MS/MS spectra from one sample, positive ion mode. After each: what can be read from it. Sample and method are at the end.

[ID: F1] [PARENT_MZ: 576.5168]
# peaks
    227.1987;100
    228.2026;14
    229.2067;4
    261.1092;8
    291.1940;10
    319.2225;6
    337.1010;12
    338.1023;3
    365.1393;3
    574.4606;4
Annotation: Tentatively 2-[2-[2-(2-tridecoxyethoxy)ethoxy]ethoxy]ethyl dodecanoate, CCCCCCCCCCCCCOCCOCCOCCOCCOC(=O)CCCCCCCCCCC or a related isomer (C33H66O6, [M+NH4]+). Observed at 691 s.
Ranked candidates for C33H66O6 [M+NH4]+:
  2-[2-[2-(2-tridecoxyethoxy)ethoxy]ethoxy]ethyl dodecanoate, CCCCCCCCCCCCCOCCOCCOCCOCCOC(=O)CCCCCCCCCCC, p=0.51
  other, p=0.49
Assigned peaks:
  227.1987 C14H27O2+

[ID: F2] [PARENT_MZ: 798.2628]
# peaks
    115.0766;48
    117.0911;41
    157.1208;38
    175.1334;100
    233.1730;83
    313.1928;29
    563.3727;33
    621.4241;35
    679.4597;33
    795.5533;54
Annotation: Low-mass fragments fit 117.0911 C6H13O2+. Observed at 693 s.

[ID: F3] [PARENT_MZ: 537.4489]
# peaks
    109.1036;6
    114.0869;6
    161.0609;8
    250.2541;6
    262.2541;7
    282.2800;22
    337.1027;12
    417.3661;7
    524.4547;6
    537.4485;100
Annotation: Best ion formula, uncertain: C31H62NaO5+. This ion alone may not settle the call. Observed at 696 s.

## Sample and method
Source: Homo sapiens
Acquired on: maXis
Study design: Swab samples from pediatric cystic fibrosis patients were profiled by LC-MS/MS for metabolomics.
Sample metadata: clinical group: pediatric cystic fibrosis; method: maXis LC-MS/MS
Study: Pediatric CF samples
MassIVE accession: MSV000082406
